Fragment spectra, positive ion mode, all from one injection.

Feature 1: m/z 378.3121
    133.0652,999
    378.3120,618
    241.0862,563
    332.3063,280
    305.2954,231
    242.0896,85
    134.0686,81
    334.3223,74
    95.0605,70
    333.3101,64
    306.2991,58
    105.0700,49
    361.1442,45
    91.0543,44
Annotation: Ion C22H40N3O2+, likely [M+H]+ of C22H39N3O2; structure open. (p = 0.76). RT = 264 s.
Peak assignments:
91.0543 C7H7+
95.0605 C5H7N2+
105.0700 C8H9+
133.0652 C9H9O+
305.2954 C20H37N2+
332.3063 C21H38N3+
334.3223 C21H40N3+
378.3120 C22H40N3O2+ precursor

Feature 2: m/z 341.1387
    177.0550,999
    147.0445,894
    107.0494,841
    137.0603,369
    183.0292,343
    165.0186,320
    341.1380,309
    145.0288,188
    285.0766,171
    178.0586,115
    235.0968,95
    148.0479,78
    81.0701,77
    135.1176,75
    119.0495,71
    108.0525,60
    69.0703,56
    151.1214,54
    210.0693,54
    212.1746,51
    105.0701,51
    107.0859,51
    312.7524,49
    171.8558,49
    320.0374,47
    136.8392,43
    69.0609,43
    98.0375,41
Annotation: Tentatively COc1cc(C=CC(=O)CC(=O)CCc2ccc(O)cc2)ccc1O (C20H20O5, [M+H]+). Class: Diarylheptanoids. (p = 0.51). RT = 274 s.
Peak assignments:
69.0703 C5H9+
81.0701 C6H9+
105.0701 C8H9+
107.0494 C7H7O+
107.0859 C8H11+
119.0495 C8H7O+
135.1176 C10H15+
137.0603 C8H9O2+
145.0288 C9H5O2+
147.0445 C9H7O2+
165.0186 C8H5O4+
177.0550 C10H9O3+
183.0292 C8H7O5+
235.0968 C13H15O4+
285.0766 C16H13O5+
341.1380 C20H21O5+ precursor
Ranked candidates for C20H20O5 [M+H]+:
COc1cc(C=CC(=O)CC(=O)CCc2ccc(O)cc2)ccc1O, p=0.51
not listed, p=0.49

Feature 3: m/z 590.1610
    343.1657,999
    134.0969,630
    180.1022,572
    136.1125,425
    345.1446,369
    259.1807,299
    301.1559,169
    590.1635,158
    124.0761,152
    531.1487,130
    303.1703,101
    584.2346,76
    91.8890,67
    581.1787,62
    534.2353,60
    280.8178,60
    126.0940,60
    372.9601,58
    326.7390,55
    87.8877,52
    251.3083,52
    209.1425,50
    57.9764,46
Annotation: Fragments with one fitting formula: 136.1125 C9H14N+, 134.0969 C9H12N+, 124.0761 C7H10NO+. RT = 264 s

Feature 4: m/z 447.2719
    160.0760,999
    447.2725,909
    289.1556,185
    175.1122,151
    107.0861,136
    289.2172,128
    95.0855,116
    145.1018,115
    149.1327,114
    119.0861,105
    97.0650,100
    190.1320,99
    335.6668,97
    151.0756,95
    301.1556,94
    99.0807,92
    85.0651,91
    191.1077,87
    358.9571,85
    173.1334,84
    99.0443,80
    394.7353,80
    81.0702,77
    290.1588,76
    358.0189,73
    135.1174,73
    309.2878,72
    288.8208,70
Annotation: Best ion formula, uncertain: C24H40NaO6+. This scan alone may not settle the call. RT = 274 s

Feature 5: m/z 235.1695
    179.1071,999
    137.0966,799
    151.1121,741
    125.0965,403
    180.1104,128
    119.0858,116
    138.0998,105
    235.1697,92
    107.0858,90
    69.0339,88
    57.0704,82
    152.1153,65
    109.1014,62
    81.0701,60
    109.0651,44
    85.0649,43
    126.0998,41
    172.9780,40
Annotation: Ion C15H23O2+, likely [M+H]+ of C15H22O2; structure open. (p = 0.72). RT = 272 s.
Peak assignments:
57.0704 C4H9+
69.0339 C4H5O+
81.0701 C6H9+
85.0649 C5H9O+
107.0858 C8H11+
109.0651 C7H9O+
109.1014 C8H13+
119.0858 C9H11+
125.0965 C8H13O+
137.0966 C9H13O+
151.1121 C10H15O+
179.1071 C11H15O2+
235.1697 C15H23O2+ precursor
Ranked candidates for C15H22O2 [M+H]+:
CC(C)=CC(=O)CC(C)C1CCC(C)=CC1=O, p=0.25
3,7,11-trimethyl-9-oxododeca-2,7,10-trienal, CC(C)=CC(=O)C=C(C)CCCC(C)=CC=O, p=0.04
CC(C)=CC(=O)CC1(C)C2CCC1(C)C(=O)C2, p=0.03
not listed, p=0.68

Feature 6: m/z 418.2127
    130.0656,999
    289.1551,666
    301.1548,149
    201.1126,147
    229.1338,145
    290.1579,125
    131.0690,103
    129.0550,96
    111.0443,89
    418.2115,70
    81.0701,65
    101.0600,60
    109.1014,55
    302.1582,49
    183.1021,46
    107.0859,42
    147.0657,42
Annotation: Ion C25H28N3O3+, likely [M+H]+ of C25H27N3O3; structure open. (p = 0.85). RT = 267 s.
Peak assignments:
81.0701 C6H9+
101.0600 C5H9O2+
107.0859 C8H11+
109.1014 C8H13+
111.0443 C6H7O2+
129.0550 C6H9O3+
130.0656 C9H8N+
183.1021 C10H15O3+
229.1338 C14H17N2O+
289.1551 C16H21N2O3+
301.1548 C17H21N2O3+
418.2115 C25H28N3O3+ precursor

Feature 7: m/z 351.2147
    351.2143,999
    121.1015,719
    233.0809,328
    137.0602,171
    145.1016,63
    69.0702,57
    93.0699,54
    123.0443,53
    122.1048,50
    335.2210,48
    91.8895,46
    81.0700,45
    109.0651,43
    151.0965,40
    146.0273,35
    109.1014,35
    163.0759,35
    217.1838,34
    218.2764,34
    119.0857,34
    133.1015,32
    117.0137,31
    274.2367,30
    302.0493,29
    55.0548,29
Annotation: A weak lead: FA 18:2;O3, C18H32O5, [M+Na]+. This ion alone may not settle the call. (p = 0.56). RT = 270 s.
Peak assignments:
55.0548 C4H7+
69.0702 C5H9+
81.0700 C6H9+
93.0699 C7H9+
109.0651 C7H9O+
109.1014 C8H13+
119.0857 C9H11+
121.1015 C9H13+
123.0443 C7H7O2+
133.1015 C10H13+
137.0602 C8H9O2+
145.1016 C11H13+
151.0965 C6H15O4+
163.0759 C10H11O2+
351.2143 C18H32NaO5+ precursor

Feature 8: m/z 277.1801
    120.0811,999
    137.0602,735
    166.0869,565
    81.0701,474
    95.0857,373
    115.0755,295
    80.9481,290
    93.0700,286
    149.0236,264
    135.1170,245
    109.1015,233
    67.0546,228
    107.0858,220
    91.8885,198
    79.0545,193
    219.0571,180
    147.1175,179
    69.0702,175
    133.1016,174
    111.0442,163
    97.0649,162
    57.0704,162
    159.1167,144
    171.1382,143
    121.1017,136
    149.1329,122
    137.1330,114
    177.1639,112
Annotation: Fragments with one fitting formula: 171.1382 C10H19O2+, 159.1167 C12H15+, 149.1329 C11H17+, 147.1175 C11H15+, 137.1330 C10H17+, 137.0602 C8H9O2+, 135.1170 C10H15+, 133.1016 C10H13+, 121.1017 C9H13+, 115.0755 C6H11O2+, 111.0442 C6H7O2+, 109.1015 C8H13+, 107.0858 C8H11+, 97.0649 C6H9O+, 95.0857 C7H11+, 93.0700 C7H9+, 81.0701 C6H9+, 79.0545 C6H7+, 69.0702 C5H9+, 67.0546 C5H7+, 57.0704 C4H9+. RT = 264 s

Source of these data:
Organism or sample type: Homo sapiens
Mass spectrometer: Q Exactive
Preparation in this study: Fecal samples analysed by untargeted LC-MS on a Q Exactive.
Clinical group: inflammatory bowel disease
Material: feces
Data set: IBD Stool Samples Metabolomics
